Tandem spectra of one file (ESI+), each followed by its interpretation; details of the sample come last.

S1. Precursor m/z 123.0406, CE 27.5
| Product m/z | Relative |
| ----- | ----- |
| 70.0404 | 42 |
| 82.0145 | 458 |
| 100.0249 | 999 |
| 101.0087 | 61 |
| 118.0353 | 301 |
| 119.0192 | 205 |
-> Probably not a sample metabolite as such: magnesium adduct ion, MgC4H7N2O+. Estimated probability 0.82.

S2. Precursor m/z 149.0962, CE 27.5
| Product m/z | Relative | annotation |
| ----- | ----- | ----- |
| 65.0394 | 929 | C5H5+ (C5H8O lost) |
| 69.0708 | 137 | C5H9+ (C5H4O lost) |
| 79.0550 | 342 | C6H7+ (C4H6O lost) |
| 91.0549 | 536 | C7H7+ (C3H6O lost) |
| 93.0340 | 199 | C6H5O+ (C4H8 lost) |
| 93.0705 | 696 | C7H9+ (C3H4O lost) |
| 105.0703 | 365 | C8H9+ (C2H4O lost) |
| 107.0860 | 545 | C8H11+ (C2H2O lost) |
| 121.0287 | 999 |  |
| 121.0398 | 331 |  |
| 121.0653 | 164 | C8H9O+ (C2H4 lost) |
| 121.1015 | 534 | C9H13+ (CO lost) |
| 131.0858 | 169 | C10H11+ (H2O lost) |
| 149.0963 | 743 | C10H13O+ precursor |
-> The ion is C10H13O+. Estimated probability 1.00.

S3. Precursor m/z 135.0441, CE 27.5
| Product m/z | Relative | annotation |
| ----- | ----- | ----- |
| 51.0238 | 52 | C4H3+ (C4H4O2 lost) |
| 53.0395 | 124 | C4H5+ (C4H2O2 lost) |
| 67.0551 | 23 |  |
| 77.0393 | 122 | C6H5+ (C2H2O2 lost) |
| 79.0549 | 257 | C6H7+ (C2O2 lost) |
| 81.0342 | 16 | C5H5O+ (C3H2O lost) |
| 91.0549 | 41 | C7H7+ (CO2 lost) |
| 93.0703 | 20 |  |
| 95.0497 | 132 |  |
| 105.0340 | 162 | C7H5O+ (CH2O lost) |
| 105.0449 | 65 |  |
| 107.0497 | 16 |  |
| 107.0860 | 47 |  |
| 135.0442 | 999 | C8H7O2+ precursor |
-> [M+H-H2O]+ of C8H8O3; best candidate, uncertain: Piperonyl alcohol, OCc1ccc2c(c1)OCO2. Estimated probability 0.52.
Possible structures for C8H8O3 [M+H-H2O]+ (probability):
Piperonyl alcohol, OCc1ccc2c(c1)OCO2 (0.52)
1,3-benzodioxol-4-ylmethanol, OCc1cccc2c1OCO2 (0.03)
something else (0.45)

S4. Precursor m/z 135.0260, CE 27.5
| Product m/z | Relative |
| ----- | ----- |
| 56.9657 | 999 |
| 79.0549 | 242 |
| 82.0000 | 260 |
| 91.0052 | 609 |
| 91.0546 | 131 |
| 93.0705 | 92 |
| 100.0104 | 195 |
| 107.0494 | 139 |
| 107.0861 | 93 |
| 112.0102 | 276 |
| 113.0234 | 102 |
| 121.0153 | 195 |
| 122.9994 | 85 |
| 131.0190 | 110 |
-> No formula scored well. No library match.

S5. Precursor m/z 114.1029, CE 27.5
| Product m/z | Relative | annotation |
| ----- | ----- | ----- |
| 55.0551 | 84 | C4H7+ (CH5N3 lost) |
| 56.0504 | 19 | C3H6N+ (C2H6N2 lost) |
| 60.0565 | 61 |  |
| 68.0502 | 15 | C4H6N+ (CH6N2 lost) |
| 69.0707 | 19 |  |
| 70.0660 | 50 | C4H8N+ (CH4N2 lost) |
| 72.0816 | 370 | C4H10N+ (CH2N2 lost) |
| 79.0548 | 16 |  |
| 96.0813 | 23 |  |
| 97.0766 | 16 | C5H9N2+ (NH3 lost) |
| 114.1030 | 999 | C5H12N3+ precursor |
-> Ion C5H12N3+, likely [M+H]+ of C5H11N3; structure open. Estimated probability 0.74.

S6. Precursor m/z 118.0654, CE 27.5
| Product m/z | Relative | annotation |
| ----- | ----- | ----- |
| 51.0237 | 57 | C4H3+ (C4H5N lost) |
| 53.0395 | 673 | C4H5+ (C4H3N lost) |
| 65.0395 | 65 | C5H5+ (C3H3N lost) |
| 72.0815 | 103 |  |
| 76.9336 | 149 |  |
| 77.0393 | 130 | C6H5+ (C2H3N lost) |
| 79.0549 | 40 | C6H7+ (C2HN lost) |
| 81.0343 | 61 |  |
| 91.0548 | 634 | C7H7+ (HCN lost) |
| 94.9439 | 35 |  |
| 95.0497 | 733 |  |
| 104.0625 | 47 |  |
| 105.0451 | 323 |  |
| 118.0655 | 999 | C8H8N+ precursor |
-> Tentative composition C8H8N+. Estimated probability 0.64.

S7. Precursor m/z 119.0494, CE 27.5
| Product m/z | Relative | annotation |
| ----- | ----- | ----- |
| 65.0394 | 155 | C5H5+ (C3H2O lost) |
| 91.0548 | 999 | C7H7+ (CO lost) |
| 117.0702 | 85 |  |
| 119.0494 | 210 | C8H7O+ precursor |
-> The ion is C8H7O+. Estimated probability 1.00.
Possible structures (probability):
Phenylacetic acid, O=C(O)Cc1ccccc1 as [M+H-H2O]+ (0.30)
4-ethenylidenecyclohexa-2,5-dien-1-one, C=C=C1C=CC(=O)C=C1 as [M+H]+ (0.04)
something else (0.66)

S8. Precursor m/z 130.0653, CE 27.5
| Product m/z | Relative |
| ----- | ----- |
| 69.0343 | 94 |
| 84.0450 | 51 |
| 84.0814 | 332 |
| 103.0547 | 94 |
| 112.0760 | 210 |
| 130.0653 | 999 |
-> Tentative composition C9H8N+. This spectrum alone may not be enough to confirm it.

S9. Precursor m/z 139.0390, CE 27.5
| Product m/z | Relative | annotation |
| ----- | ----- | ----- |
| 55.0188 | 176 | C3H3O+ (C4H4O2 lost) |
| 65.0395 | 522 | C5H5+ (C2H2O3 lost) |
| 67.0551 | 302 | C5H7+ (C2O3 lost) |
| 68.9979 | 338 | C3HO2+ (C4H6O lost) |
| 69.0343 | 204 | C4H5O+ (C3H2O2 lost) |
| 83.0497 | 220 | C5H7O+ (C2O2 lost) |
| 93.0341 | 370 | C6H5O+ (CH2O2 lost) |
| 93.0706 | 193 |  |
| 95.0497 | 166 | C6H7O+ (CO2 lost) |
| 98.9758 | 167 |  |
| 111.0444 | 368 | C6H7O2+ (CO lost) |
| 116.9863 | 142 |  |
| 121.0289 | 131 | C7H5O2+ (H2O lost) |
| 139.0391 | 999 | C7H7O3+ precursor |
-> Ion C7H7O3+, likely [M+H]+ of C7H6O3; structure open. Estimated probability 0.83.
Possible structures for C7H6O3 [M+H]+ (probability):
3,6-dihydroxycyclohepta-2,4,6-trien-1-one, O=c1cc(O)ccc(O)c1 (0.13)
6-methyl-4-oxopyran-2-carbaldehyde, Cc1cc(=O)cc(C=O)o1 (0.10)
2-ethenyl-3-hydroxypyran-4-one, C=Cc1occc(=O)c1O (0.06)
3-ethenyl-4-hydroxypyran-2-one, C=Cc1c(O)ccoc1=O (0.04)
something else (0.67)

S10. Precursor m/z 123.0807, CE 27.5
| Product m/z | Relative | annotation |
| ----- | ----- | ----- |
| 55.0551 | 161 | C4H7+ (C4H4O lost) |
| 67.0551 | 559 | C5H7+ (C3H4O lost) |
| 79.0550 | 229 | C6H7+ (C2H4O lost) |
| 80.0502 | 166 |  |
| 81.0706 | 999 | C6H9+ (C2H2O lost) |
| 93.0704 | 105 | C7H9+ (CH2O lost) |
| 95.0497 | 265 | C6H7O+ (C2H4 lost) |
| 95.0861 | 554 | C7H11+ (CO lost) |
| 100.0249 | 218 |  |
| 105.0703 | 81 | C8H9+ (H2O lost) |
| 108.0574 | 169 | C7H8O+• |
| 108.0767 | 102 |  |
| 118.0355 | 95 |  |
| 123.0807 | 435 | C8H11O+ precursor |
-> Ion C8H11O+, likely [M+H]+ of C8H10O; structure open. Estimated probability 0.73.

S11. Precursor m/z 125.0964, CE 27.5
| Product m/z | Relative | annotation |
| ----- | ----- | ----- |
| 69.0343 | 999 | C4H5O+ (C4H8 lost) |
| 125.0964 | 92 | C8H13O+ precursor |
-> Tentative composition C8H13O+. Estimated probability 0.87.

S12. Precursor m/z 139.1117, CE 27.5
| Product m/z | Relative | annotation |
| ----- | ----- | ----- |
| 55.0551 | 73 | C4H7+ (C5H8O lost) |
| 56.9657 | 79 |  |
| 69.0343 | 999 | C4H5O+ (C5H10 lost) |
| 69.0706 | 54 | C5H9+ (C4H6O lost) |
| 79.0549 | 66 | C6H7+ (C3H8O lost) |
| 83.0499 | 105 | C5H7O+ (C4H8 lost) |
| 93.0704 | 127 | C7H9+ (C2H6O lost) |
| 95.0861 | 68 | C7H11+ (C2H4O lost) |
| 97.0652 | 133 | C6H9O+ (C3H6 lost) |
| 98.9759 | 180 |  |
| 105.0704 | 48 | C8H9+ (CH6O lost) |
| 116.9863 | 101 |  |
| 121.1014 | 127 | C9H13+ (H2O lost) |
| 139.1118 | 444 | C9H15O+ precursor |
-> [M+H]+ of C9H14O; best candidate, uncertain: Isophorone, CC1=CC(=O)CC(C)(C)C1. Likely class: Organooxygen compounds. Estimated probability 0.62.
Possible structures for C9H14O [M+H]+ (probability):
Isophorone, CC1=CC(=O)CC(C)(C)C1 (0.62)
4-ethyl-3,4-dimethylcyclopent-2-en-1-one, CCC1(C)CC(=O)C=C1C (0.08)
2-ethylidene-4,4-dimethylcyclopentan-1-one, CC=C1CC(C)(C)CC1=O (0.05)
5-ethyl-3-methylcyclohex-2-en-1-one, CCC1CC(=O)C=C(C)C1 (0.04)
3,6-dimethylcyclohept-2-en-1-one, CC1=CC(=O)CC(C)CC1 (0.04)
something else (0.17)

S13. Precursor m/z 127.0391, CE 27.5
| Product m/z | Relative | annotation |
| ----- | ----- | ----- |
| 53.0395 | 23 | C4H5+ (C2H2O3 lost) |
| 55.0187 | 10 | C3H3O+ (C3H4O2 lost) |
| 67.0188 | 5 | C4H3O+ (C2H4O2 lost) |
| 71.1002 | 6 |  |
| 81.0342 | 14 | C5H5O+ (CH2O2 lost) |
| 109.0288 | 46 | C6H5O2+ (H2O lost) |
| 127.0392 | 999 | C6H7O3+ precursor |
-> Tentative composition C6H7O3+. This spectrum alone may not be enough to confirm it. Estimated probability 0.84.

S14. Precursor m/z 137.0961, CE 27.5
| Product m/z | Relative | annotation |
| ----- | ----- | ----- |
| 66.0472 | 95 |  |
| 67.0551 | 321 | C5H7+ (C4H6O lost) |
| 79.0550 | 132 | C6H7+ (C3H6O lost) |
| 81.0705 | 233 | C6H9+ (C3H4O lost) |
| 91.0548 | 253 | C7H7+ (C2H6O lost) |
| 94.0419 | 706 | C6H6O+• |
| 95.0498 | 92 | C6H7O+ (C3H6 lost) |
| 95.0860 | 180 | C7H11+ (C2H2O lost) |
| 107.0496 | 259 | C7H7O+ (C2H6 lost) |
| 109.1015 | 315 | C8H13+ (CO lost) |
| 119.0858 | 132 | C9H11+ (H2O lost) |
| 122.0365 | 999 |  |
| 122.0729 | 818 | C8H10O+• |
| 137.0961 | 708 | C9H13O+ precursor |
-> Ion C9H13O+, likely [M+H]+ of C9H12O; structure open. Estimated probability 0.97.
Possible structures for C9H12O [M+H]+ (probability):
Mesitol, Cc1cc(C)c(O)c(C)c1 (0.40)
2,4,4-trimethylcyclohexa-2,5-dien-1-one, CC1=CC(C)(C)C=CC1=O (0.20)
2,3,6-Trimethylphenol, Cc1ccc(C)c(O)c1C (0.06)
3,4,5-trimethylphenol, Cc1cc(O)cc(C)c1C (0.05)
2,3,5-trimethylphenol, Cc1cc(C)c(C)c(O)c1 (0.04)
something else (0.25)

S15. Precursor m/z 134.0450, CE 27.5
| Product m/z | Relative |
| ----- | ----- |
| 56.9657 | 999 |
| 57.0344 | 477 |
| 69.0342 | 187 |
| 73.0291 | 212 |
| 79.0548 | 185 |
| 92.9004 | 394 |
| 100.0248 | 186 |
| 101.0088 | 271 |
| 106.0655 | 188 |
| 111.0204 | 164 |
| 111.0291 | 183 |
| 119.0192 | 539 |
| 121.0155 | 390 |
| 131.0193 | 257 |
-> No formula scored well. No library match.

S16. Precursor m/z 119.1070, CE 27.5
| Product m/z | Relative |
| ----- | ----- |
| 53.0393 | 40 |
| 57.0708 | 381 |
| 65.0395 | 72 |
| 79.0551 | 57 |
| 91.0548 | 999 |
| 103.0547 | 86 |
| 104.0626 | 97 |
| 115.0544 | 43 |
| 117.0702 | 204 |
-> Ion C6H15O2+, likely [M+H]+ of C6H14O2; structure open. Much of the strong signal is not assigned to this ion.

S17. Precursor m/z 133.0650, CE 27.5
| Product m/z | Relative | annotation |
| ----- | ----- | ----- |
| 79.0549 | 163 | C6H7+ (C3H2O lost) |
| 91.0549 | 205 | C7H7+ (C2H2O lost) |
| 103.0547 | 112 | C8H7+ (CH2O lost) |
| 103.0890 | 95 |  |
| 105.0704 | 999 | C8H9+ (CO lost) |
| 115.0546 | 75 | C9H7+ (H2O lost) |
| 117.0704 | 50 |  |
| 118.0416 | 79 |  |
| 118.0778 | 50 |  |
| 124.1125 | 101 |  |
| 131.0859 | 60 |  |
| 133.0650 | 492 | C9H9O+ precursor |
-> Ion C9H9O+, likely [M+H]+ of C9H8O; structure open. Estimated probability 0.71.
Possible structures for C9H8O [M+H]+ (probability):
6-methyl-1-benzofuran, Cc1ccc2ccoc2c1 (0.04)
4-Methylbenzofuran, Cc1cccc2occc12 (0.03)
5-methyl-1-benzofuran, Cc1ccc2occc2c1 (0.03)
something else (0.90)

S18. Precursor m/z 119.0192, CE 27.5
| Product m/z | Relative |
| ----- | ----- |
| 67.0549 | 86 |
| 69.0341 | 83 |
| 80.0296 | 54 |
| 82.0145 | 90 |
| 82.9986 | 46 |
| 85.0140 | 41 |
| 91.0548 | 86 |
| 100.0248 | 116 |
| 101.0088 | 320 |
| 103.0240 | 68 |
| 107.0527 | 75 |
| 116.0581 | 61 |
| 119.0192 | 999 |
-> Probably not a sample metabolite as such: magnesium adduct ion, MgC2H7O4+. Estimated probability 0.60.

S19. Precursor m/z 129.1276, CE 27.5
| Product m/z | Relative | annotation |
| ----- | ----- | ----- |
| 55.0551 | 211 | C4H7+ (C4H10O lost) |
| 69.0707 | 999 | C5H9+ (C3H8O lost) |
-> Ion C8H17O+, likely [M+H]+ of C8H16O; structure open. Estimated probability 0.86.

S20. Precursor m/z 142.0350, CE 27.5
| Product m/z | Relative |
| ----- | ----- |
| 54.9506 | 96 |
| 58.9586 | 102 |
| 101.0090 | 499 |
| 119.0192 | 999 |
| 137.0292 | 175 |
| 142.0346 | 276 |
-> Probably not a sample metabolite as such: magnesium adduct ion, MgC4H8NO3+. Estimated probability 0.95.

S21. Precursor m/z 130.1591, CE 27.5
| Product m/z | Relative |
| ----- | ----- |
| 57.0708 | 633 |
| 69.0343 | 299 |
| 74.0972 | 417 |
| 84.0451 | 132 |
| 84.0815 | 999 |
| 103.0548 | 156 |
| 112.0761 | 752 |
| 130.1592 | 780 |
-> The ion is C8H20N+.

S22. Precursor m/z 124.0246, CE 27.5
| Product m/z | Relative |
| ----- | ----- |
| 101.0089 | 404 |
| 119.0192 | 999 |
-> Probably not a sample metabolite as such: magnesium adduct ion, MgC4H6NO2+. Estimated probability 0.91.

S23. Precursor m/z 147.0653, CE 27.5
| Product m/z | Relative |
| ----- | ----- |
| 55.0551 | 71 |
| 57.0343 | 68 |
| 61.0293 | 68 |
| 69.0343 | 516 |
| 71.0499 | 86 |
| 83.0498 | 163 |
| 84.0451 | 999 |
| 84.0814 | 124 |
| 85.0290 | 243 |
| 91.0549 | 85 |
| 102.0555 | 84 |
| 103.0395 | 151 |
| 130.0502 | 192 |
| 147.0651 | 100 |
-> Mass differences fit CH2O2 + H2O to 83.0498. Low-mass fragments fit 103.0395 C4H7O3+, 102.0555 C4H8NO2+, 85.0290 C4H5O2+. No formula scored well. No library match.

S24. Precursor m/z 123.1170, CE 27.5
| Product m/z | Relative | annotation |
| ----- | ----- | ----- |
| 55.0551 | 50 | C4H7+ (C5H8 lost) |
| 57.0708 | 58 | C4H9+ (C5H6 lost) |
| 67.0550 | 210 | C5H7+ (C4H8 lost) |
| 79.0549 | 172 | C6H7+ (C3H8 lost) |
| 80.0502 | 254 |  |
| 81.0706 | 999 | C6H9+ (C3H6 lost) |
| 82.0145 | 123 |  |
| 95.0497 | 144 |  |
| 95.0862 | 164 | C7H11+ (C2H4 lost) |
| 96.0451 | 78 |  |
| 100.0248 | 519 |  |
| 118.0352 | 239 |  |
| 119.0194 | 52 |  |
| 123.1171 | 229 | C9H15+ precursor |
-> Tentative composition C9H15+. Estimated probability 0.83.

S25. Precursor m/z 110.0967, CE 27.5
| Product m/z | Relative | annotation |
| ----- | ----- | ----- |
| 55.0552 | 42 | C4H7+ (C3H5N lost) |
| 56.9657 | 97 |  |
| 65.0395 | 36 | C5H5+ (C2H7N lost) |
| 67.0550 | 34 | C5H7+ (C2H5N lost) |
| 68.0503 | 69 | C4H6N+ (C3H6 lost) |
| 68.9529 | 59 |  |
| 80.0503 | 39 | C5H6N+ (C2H6 lost) |
| 82.0375 | 32 |  |
| 82.0658 | 128 | C5H8N+ (C2H4 lost) |
| 83.0610 | 50 |  |
| 93.0453 | 32 |  |
| 98.9759 | 32 |  |
| 108.0813 | 35 |  |
| 110.0968 | 999 | C7H12N+ precursor |
-> Tentative composition C7H12N+. Estimated probability 0.56.

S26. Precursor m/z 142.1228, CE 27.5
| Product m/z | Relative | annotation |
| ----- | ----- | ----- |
| 55.0551 | 42 | C4H7+ (C4H9NO lost) |
| 82.0658 | 174 | C5H8N+ (C3H8O lost) |
| 84.0815 | 999 | C5H10N+ (C3H6O lost) |
| 98.0970 | 134 | C6H12N+ (C2H4O lost) |
| 124.1123 | 279 | C8H14N+ (H2O lost) |
| 142.1228 | 225 | C8H16NO+ precursor |
-> [M+H]+ of C8H15NO; best candidate, uncertain: Tropine, CN1C2CCC1CC(O)C2. Estimated probability 0.65.
Possible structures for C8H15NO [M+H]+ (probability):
Tropine, CN1C2CCC1CC(O)C2 (0.65)
something else (0.35)

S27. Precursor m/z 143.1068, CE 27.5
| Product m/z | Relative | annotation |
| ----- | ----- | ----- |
| 69.0343 | 999 | C4H5O+ (C4H10O lost) |
| 97.0290 | 185 |  |
| 125.0234 | 219 |  |
| 125.0961 | 167 | C8H13O+ (H2O lost) |
| 128.0622 | 137 |  |
-> Ion C8H15O2+, likely [M+H]+ of C8H14O2; structure open. Estimated probability 0.87.

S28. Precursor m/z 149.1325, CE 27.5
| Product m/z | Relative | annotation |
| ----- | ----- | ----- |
| 65.0394 | 934 | C5H5+ (C6H12 lost) |
| 69.0708 | 182 | C5H9+ (C6H8 lost) |
| 79.0550 | 355 | C6H7+ (C5H10 lost) |
| 81.0706 | 171 | C6H9+ (C5H8 lost) |
| 91.0548 | 624 | C7H7+ (C4H10 lost) |
| 93.0340 | 197 |  |
| 93.0705 | 889 | C7H9+ (C4H8 lost) |
| 105.0703 | 418 | C8H9+ (C3H8 lost) |
| 107.0859 | 932 | C8H11+ (C3H6 lost) |
| 111.0446 | 167 |  |
| 121.0286 | 999 |  |
| 121.0398 | 323 |  |
| 121.1015 | 774 | C9H13+ (C2H4 lost) |
| 149.1323 | 271 | C11H17+ precursor |
-> The ion is C11H17+. Estimated probability 1.00.

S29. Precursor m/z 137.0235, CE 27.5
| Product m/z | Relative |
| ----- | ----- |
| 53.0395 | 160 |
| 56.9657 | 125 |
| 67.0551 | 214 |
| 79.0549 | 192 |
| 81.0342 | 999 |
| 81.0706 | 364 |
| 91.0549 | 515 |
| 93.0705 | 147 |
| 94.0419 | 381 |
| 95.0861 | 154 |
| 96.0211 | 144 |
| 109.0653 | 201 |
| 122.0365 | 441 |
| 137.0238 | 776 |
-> Tentative composition C7H5O3+.

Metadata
Source given for the study: Punica granatum
Mass spectrometer: Q Exactive
Dataset: Reference metabolome of Punica granatum, several tissues, redundant spectra removed
